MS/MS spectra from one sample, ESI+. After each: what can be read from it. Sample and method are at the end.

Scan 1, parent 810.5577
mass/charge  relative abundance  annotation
57.071  10  C4H9+
71.086  28  C5H11+
85.102  21  C6H13+
87.045  30  C4H7O2+
89.060  100  C4H9O2+
121.065  7  C8H9O+
131.070  14  C6H11O3+
133.086  79  C6H13O3+
147.081  6  C10H11O+
165.092  6  C10H13O2+
175.097  9  C8H15O4+
177.112  26  C8H17O4+
247.206  23  C17H27O+
291.232  36  C19H31O2+
Identity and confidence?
[M+NH4]+ of C41H76O14; a weak lead is CCCCCCCCCc1ccc(OCCOCCOCCOCCOCCOCCOCCOCCOCCOCCOCCOCCOCCO)cc1 or something close to it. Observed at 8.4 min.
Candidates for C41H76O14 [M+NH4]+, with the chance of each: CCCCCCCCCc1ccc(OCCOCCOCCOCCOCCOCCOCCOCCOCCOCCOCCOCCOCCO)cc1, p=0.23 | CCCCCCC(C)(C)c1ccc(OCCOCCOCCOCCOCCOCCOCCOCCOCCOCCOCCOCCOCCO)cc1, p=0.05 | CCC(C)CCC(CC)c1ccc(OCCOCCOCCOCCOCCOCCOCCOCCOCCOCCOCCOCCOCCO)cc1, p=0.05 | CCCCCC(C)(CC)c1ccc(OCCOCCOCCOCCOCCOCCOCCOCCOCCOCCOCCOCCOCCO)cc1, p=0.03 | something else, p=0.64

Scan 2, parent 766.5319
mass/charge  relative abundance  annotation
57.071  12  C4H9+
71.086  30  C5H11+
85.102  18  C6H13+
87.045  27  C4H7O2+
89.060  100  C4H9O2+
121.065  8  C8H9O+
131.071  12  C6H11O3+
133.086  81  C6H13O3+
147.080  7  C10H11O+
165.091  8  C10H13O2+
175.097  8  C8H15O4+
177.112  26  C8H17O4+
247.206  23  C17H27O+
291.232  38  C19H31O2+
What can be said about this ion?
[M+NH4]+ of C39H72O13; a weak lead is CCCCCCCCCc1ccc(OCCOCCOCCOCCOCCOCCOCCOCCOCCOCCOCCOCCO)cc1 or something close to it. Observed at 8.4 min.
Candidates for C39H72O13 [M+NH4]+, with the chance of each: CCCCCCCCCc1ccc(OCCOCCOCCOCCOCCOCCOCCOCCOCCOCCOCCOCCO)cc1, p=0.33 | CCCCCCC(C)(C)c1ccc(OCCOCCOCCOCCOCCOCCOCCOCCOCCOCCOCCOCCO)cc1, p=0.04 | something else, p=0.63

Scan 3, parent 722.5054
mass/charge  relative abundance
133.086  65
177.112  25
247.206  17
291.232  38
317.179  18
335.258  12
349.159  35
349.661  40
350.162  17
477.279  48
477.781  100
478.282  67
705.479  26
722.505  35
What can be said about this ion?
C37H72NO12+; most likely C37H68O12 as [M+NH4]+. No structure assigned. Observed at 8.4 min.

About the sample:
Species: Oenothera biennis
Acquired on: Orbitrap Fusion
Study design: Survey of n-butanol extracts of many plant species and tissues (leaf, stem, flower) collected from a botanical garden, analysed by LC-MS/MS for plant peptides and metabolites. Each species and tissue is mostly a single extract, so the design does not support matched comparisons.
Setting: botanical garden, adult live plants
Material: leaf
Project: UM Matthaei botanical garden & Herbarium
